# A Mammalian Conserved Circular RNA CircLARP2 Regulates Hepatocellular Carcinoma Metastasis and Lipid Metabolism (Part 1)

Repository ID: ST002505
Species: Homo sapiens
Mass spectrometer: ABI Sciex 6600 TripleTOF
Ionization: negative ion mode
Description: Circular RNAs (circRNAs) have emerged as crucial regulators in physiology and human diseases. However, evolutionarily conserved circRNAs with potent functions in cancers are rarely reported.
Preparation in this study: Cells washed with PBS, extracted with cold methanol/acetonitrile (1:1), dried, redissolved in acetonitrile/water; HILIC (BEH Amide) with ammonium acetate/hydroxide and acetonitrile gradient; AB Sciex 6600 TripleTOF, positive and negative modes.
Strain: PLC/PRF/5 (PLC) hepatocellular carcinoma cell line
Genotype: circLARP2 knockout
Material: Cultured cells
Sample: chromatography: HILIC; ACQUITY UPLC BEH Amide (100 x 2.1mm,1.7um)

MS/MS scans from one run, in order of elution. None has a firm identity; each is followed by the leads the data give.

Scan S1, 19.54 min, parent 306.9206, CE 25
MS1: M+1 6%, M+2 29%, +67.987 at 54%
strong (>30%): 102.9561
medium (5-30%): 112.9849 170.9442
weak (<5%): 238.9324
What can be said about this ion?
Likely inorganic or metal-containing ion.

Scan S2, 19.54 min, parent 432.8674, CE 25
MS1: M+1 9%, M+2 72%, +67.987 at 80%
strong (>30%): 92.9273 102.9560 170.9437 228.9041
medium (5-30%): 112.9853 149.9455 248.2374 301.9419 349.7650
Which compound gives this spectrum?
Likely inorganic or metal-containing ion.

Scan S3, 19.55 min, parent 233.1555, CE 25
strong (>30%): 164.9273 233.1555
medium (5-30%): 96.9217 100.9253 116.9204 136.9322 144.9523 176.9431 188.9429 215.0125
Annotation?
Likely inorganic or metal-containing ion. The spectrum may be mixed.

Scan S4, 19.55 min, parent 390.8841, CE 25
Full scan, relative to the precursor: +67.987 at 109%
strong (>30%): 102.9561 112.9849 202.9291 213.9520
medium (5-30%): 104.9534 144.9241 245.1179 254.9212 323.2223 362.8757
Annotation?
Likely inorganic or metal-containing ion.

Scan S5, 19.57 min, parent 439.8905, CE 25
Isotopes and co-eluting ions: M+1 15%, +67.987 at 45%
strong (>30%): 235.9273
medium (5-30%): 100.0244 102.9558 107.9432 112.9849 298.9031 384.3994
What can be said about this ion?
Likely inorganic or metal-containing ion.

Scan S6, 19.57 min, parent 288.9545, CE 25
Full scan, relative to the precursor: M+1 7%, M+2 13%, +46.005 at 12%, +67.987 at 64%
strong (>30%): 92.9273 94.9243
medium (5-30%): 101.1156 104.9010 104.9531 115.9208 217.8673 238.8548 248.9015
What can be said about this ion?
Likely inorganic or metal-containing ion.

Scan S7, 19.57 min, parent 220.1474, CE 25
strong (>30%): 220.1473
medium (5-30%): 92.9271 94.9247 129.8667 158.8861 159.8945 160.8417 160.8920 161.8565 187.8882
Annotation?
Likely inorganic or metal-containing ion. The spectrum may be mixed.

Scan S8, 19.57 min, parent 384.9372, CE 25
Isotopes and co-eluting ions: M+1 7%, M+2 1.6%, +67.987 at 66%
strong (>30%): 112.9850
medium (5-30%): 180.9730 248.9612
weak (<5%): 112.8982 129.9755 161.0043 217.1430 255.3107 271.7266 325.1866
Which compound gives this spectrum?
Likely salt cluster ion: C6O6F9Na2-.

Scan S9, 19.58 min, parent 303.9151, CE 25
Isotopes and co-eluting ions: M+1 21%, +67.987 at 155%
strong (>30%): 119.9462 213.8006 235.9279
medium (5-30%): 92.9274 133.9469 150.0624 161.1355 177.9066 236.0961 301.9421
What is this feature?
Likely inorganic or metal-containing ion.

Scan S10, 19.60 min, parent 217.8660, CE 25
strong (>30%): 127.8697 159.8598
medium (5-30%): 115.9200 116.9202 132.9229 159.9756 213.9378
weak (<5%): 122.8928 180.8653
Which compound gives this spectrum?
Likely inorganic or metal-containing ion.

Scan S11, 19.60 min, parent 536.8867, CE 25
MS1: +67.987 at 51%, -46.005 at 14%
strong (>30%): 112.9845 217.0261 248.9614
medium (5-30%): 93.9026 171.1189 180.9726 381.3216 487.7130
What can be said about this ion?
Likely inorganic or metal-containing ion.

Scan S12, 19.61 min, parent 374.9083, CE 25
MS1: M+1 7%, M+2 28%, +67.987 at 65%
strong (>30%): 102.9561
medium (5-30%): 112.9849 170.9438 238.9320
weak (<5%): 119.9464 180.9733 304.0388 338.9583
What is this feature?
Likely salt cluster ion: C5H5O10ClNa5-.

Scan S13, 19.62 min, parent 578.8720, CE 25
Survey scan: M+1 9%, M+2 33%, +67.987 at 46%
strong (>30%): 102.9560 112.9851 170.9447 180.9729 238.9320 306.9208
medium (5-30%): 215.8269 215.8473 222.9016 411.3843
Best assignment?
Likely inorganic or metal-containing ion.

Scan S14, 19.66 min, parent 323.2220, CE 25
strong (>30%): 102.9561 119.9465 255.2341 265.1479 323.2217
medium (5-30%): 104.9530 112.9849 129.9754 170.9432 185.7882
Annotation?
Tentative composition C17H32NaO4-. This ion alone may not settle the call. Some main peaks are unassigned, so the spectrum may be mixed. The spectrum may be mixed.

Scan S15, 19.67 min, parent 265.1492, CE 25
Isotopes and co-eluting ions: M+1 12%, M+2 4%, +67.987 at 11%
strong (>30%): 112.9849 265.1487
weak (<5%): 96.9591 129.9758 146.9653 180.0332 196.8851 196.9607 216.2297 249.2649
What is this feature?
Likely inorganic or metal-containing ion.
